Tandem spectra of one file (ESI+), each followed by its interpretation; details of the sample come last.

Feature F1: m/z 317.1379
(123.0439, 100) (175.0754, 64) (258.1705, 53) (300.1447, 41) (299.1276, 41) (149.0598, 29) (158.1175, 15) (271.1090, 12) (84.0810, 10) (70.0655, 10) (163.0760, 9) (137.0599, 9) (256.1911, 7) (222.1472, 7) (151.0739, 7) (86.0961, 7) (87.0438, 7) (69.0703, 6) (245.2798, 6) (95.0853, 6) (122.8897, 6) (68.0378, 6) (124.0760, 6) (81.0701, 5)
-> Mass differences fit H2O to 299.1276. Low-mass fragments fit 158.1175 C8H16NO2+, 137.0599 C8H9O2+, 124.0760 C7H10NO+, 123.0439 C7H7O2+, 95.0853 C7H11+, 87.0438 C4H7O2+, 86.0961 C5H12N+, 84.0810 C5H10N+, 81.0701 C6H9+, 70.0655 C4H8N+, 69.0703 C5H9+. Formula: undetermined. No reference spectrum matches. tR 2.5 min.

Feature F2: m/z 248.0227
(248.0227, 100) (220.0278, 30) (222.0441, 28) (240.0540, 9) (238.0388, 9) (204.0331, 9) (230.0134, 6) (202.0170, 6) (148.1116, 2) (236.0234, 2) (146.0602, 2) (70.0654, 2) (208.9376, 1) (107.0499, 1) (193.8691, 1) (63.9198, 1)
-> Reads as calcium adduct ion (CaC10H10NO4+). (p = 0.82). tR 2.4 min.

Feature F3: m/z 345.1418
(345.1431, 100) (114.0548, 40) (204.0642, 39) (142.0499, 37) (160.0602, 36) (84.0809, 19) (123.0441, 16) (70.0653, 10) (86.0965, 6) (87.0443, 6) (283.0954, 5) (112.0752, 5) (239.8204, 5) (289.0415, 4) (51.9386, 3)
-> Low-mass fragments fit 142.0499 C6H8NO3+, 123.0441 C7H7O2+, 114.0548 C5H8NO2+, 87.0443 C4H7O2+, 86.0965 C5H12N+, 84.0809 C5H10N+, 70.0653 C4H8N+. Commonly read as 84.0809 (lysine or pipecolate immonium), 70.0653 (proline immonium), though other structures fit. Formula: undetermined. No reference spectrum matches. tR 2.5 min.

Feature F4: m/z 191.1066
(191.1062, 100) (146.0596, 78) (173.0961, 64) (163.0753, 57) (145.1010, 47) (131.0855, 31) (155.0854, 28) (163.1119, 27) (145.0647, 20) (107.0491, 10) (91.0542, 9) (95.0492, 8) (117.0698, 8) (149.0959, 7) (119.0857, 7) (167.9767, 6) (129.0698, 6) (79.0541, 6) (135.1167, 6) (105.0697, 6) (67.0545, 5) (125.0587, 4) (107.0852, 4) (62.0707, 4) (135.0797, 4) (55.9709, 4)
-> Composition C12H15O2+; not identified further. (p = 1.00). tR 2.5 min.
Peaks:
191.1062 = precursor
173.0961 = C12H13O+
163.1119 = C11H15O+
163.0753 = C10H11O2+
155.0854 = C12H11+
149.0959 = C10H13O+
145.1010 = C11H13+
145.0647 = C10H9O+
135.1167 = C10H15+
135.0797 = C9H11O+
131.0855 = C10H11+
129.0698 = C10H9+
125.0587 = C7H9O2+
119.0857 = C9H11+
117.0698 = C9H9+
107.0852 = C8H11+
107.0491 = C7H7O+
105.0697 = C8H9+
95.0492 = C6H7O+
91.0542 = C7H7+
79.0541 = C6H7+
67.0545 = C5H7+

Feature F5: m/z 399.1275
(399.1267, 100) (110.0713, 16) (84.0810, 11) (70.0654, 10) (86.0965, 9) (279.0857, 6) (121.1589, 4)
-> Tentatively Riboflavin, Cc1cc2nc3c(=O)[nH]c(=O)nc-3n(CC(O)C(O)C(O)CO)c2cc1C (C17H20N4O6, [M+Na]+). (p = 0.70). tR 2.5 min.
Peaks:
399.1267 = precursor
110.0713 = C5H8N3+
86.0965 = C5H12N+
84.0810 = C5H10N+
70.0654 = C4H8N+
Chance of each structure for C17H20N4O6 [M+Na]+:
Riboflavin, Cc1cc2nc3c(=O)[nH]c(=O)nc-3n(CC(O)C(O)C(O)CO)c2cc1C, p=0.70
something else, p=0.30

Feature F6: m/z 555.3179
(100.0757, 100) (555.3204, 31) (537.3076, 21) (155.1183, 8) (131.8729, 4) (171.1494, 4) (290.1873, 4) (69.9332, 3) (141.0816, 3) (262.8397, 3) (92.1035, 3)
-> Tentative composition C30H43N4O6+. This scan alone may not settle the call. (p = 0.67). tR 2.5 min.
Peaks:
555.3204 = precursor
537.3076 = C30H41N4O5+
155.1183 = C8H15N2O+
100.0757 = C5H10NO+

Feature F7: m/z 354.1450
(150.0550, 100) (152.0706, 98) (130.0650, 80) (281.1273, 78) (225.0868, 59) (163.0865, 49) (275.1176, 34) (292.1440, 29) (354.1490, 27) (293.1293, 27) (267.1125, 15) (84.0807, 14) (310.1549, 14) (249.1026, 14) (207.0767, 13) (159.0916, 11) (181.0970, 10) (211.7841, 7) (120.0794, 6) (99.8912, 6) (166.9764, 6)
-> Ion C19H20N3O4+, likely [M+H]+ of C19H19N3O4; structure open. (p = 0.86). tR 2.5 min.
Peaks:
310.1549 = C18H20N3O2+
293.1293 = C18H17N2O2+
292.1440 = C18H18N3O+
281.1273 = C17H17N2O2+
275.1176 = C18H15N2O+
267.1125 = C16H15N2O2+
249.1026 = C16H13N2O+
225.0868 = C10H13N2O4+
207.0767 = C10H11N2O3+
181.0970 = C9H13N2O2+
163.0865 = C9H11N2O+
159.0916 = C10H11N2+
152.0706 = C8H10NO2+
150.0550 = C8H8NO2+
130.0650 = C9H8N+
84.0807 = C5H10N+
Chance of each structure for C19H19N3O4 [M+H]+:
Cc1ncc(CO)c(C2NC(C(=O)O)Cc3c2[nH]c2ccccc32)c1O, p=0.46
Cc1ncc(CO)c(C=NC(Cc2c[nH]c3ccccc23)C(=O)O)c1O, p=0.09
O=C(O)C1=CC(=CC=NC(Cc2c[nH]c3ccccc23)C(=O)O)CCN1, p=0.03
something else, p=0.42

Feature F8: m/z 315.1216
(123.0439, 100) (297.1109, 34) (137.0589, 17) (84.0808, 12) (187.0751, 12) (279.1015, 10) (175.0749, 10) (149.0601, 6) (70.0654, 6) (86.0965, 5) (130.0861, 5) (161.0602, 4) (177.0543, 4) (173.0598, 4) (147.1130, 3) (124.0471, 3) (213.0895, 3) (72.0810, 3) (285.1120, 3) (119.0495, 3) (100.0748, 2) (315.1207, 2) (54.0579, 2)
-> Mass differences fit H2O to 297.1109. Low-mass fragments fit 123.0439 C7H7O2+, 84.0808 C5H10N+, 70.0654 C4H8N+. Formula: undetermined. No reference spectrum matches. tR 2.4 min.

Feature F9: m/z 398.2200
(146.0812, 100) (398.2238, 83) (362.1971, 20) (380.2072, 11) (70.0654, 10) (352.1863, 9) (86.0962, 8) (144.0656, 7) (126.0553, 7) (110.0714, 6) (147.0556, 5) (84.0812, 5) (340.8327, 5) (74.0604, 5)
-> Low-mass fragments fit 146.0812 C6H12NO3+, 144.0656 C6H10NO3+, 126.0553 C6H8NO2+, 86.0962 C5H12N+, 84.0812 C5H10N+, 70.0654 C4H8N+. Formula: undetermined. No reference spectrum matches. tR 2.5 min.

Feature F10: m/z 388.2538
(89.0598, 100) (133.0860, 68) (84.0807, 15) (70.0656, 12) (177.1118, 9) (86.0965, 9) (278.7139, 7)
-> Likely Octaethylene glycol, OCCOCCOCCOCCOCCOCCOCCOCCO (C16H34O9, [M+NH4]+). Class: Organooxygen compounds. (p = 0.89). tR 2.5 min.
Peaks:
177.1118 = C8H17O4+ (piece *CCOCCOCCOCCO)
133.0860 = C6H13O3+ (piece *CCOCCOCCO)
89.0598 = C4H9O2+ (piece *CCOCCO)
Chance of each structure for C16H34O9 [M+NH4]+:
Octaethylene glycol, OCCOCCOCCOCCOCCOCCOCCOCCO, p=0.89
something else, p=0.11

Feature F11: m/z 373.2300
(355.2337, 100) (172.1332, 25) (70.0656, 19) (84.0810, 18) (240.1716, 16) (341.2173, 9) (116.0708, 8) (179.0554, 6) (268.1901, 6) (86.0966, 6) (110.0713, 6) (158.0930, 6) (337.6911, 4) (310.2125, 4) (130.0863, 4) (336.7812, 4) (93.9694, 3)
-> Low-mass fragments fit 172.1332 C9H18NO2+, 116.0708 C5H10NO2+, 86.0966 C5H12N+, 84.0810 C5H10N+, 70.0656 C4H8N+. Commonly read as 84.0810 (lysine or pipecolate immonium), 70.0656 (proline immonium), though other structures fit. Formula: undetermined. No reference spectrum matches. tR 2.6 min.

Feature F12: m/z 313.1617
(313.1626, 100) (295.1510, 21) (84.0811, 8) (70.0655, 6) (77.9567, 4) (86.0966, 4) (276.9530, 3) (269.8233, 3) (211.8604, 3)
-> Mass differences fit H2O to 295.1510. Low-mass fragments fit 86.0966 C5H12N+, 84.0811 C5H10N+, 70.0655 C4H8N+. Commonly read as 86.0966 (leucine or isoleucine immonium), 84.0811 (lysine or pipecolate immonium), 70.0655 (proline immonium), though other structures fit. Formula: undetermined. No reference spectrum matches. tR 2.5 min.

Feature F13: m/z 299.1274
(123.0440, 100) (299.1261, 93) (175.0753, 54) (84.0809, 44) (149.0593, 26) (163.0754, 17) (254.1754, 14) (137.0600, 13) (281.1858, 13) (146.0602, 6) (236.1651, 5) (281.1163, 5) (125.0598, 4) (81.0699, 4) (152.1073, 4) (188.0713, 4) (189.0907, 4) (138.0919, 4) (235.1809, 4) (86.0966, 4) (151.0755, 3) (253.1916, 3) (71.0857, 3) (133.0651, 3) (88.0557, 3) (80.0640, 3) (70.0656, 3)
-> Low-mass fragments fit 137.0600 C8H9O2+, 123.0440 C7H7O2+, 84.0809 C5H10N+. Commonly read as 84.0809 (lysine or pipecolate immonium), though other structures fit. Formula: undetermined. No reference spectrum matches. tR 2.5 min.

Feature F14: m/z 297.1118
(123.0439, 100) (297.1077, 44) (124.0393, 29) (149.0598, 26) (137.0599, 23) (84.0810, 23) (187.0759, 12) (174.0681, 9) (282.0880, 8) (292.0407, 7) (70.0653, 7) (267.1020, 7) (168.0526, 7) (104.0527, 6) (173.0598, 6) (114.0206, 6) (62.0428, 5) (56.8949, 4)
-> Low-mass fragments fit 124.0393 C6H6NO2+, 123.0439 C7H7O2+, 84.0810 C5H10N+, 70.0653 C4H8N+. Commonly read as 84.0810 (lysine or pipecolate immonium), though other structures fit. Formula: undetermined. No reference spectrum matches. tR 2.4 min.

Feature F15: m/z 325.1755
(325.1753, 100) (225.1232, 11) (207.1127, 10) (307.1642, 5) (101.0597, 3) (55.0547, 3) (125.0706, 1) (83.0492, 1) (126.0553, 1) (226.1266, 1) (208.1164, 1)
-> Ion C16H25N2O5+, likely [M+H]+ of C16H24N2O5; structure open. This scan alone may not settle the call. (p = 0.73). tR 2.4 min.
Peaks:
325.1753 = precursor
307.1642 = C16H23N2O4+
225.1232 = C11H17N2O3+
207.1127 = C11H15N2O2+
126.0553 = C6H8NO2+
125.0706 = C6H9N2O+
101.0597 = C5H9O2+
83.0492 = C5H7O+
55.0547 = C4H7+

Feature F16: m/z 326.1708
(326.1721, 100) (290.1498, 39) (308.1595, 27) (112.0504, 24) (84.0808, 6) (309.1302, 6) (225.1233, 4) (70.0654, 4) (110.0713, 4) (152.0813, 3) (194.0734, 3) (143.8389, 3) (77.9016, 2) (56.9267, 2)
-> Tentative composition C15H24N3O5+. This scan alone may not settle the call. (p = 0.72). tR 2.4 min.
Peaks:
326.1721 = precursor
308.1595 = C15H22N3O4+
290.1498 = C15H20N3O3+
225.1233 = C11H17N2O3+
152.0813 = C7H10N3O+
112.0504 = C4H6N3O+
110.0713 = C5H8N3+
84.0808 = C5H10N+
70.0654 = C4H8N+
Chance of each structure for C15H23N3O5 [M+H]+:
O=C(O)CCCCCCCC(=O)NC(Cc1cnc[nH]1)C(=O)O (in silico), p=0.10
something else, p=0.90

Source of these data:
Organism: Mus musculus
Acquired on: Q Exactive
This injection: method: C18 reverse phase, positive mode, Q Exactive; latitude and longitude as deposited: 42.06 N, 87.67 W; treatment: BBS (control); extract: methanol-water (1:1); strain: C57BL/6N; material: stool; time: post stress; sleep: sleep deprivation
Study: ONR Primary - Stool
Keywords: sleep, GNPS, ONR, Stool, Metabolomics
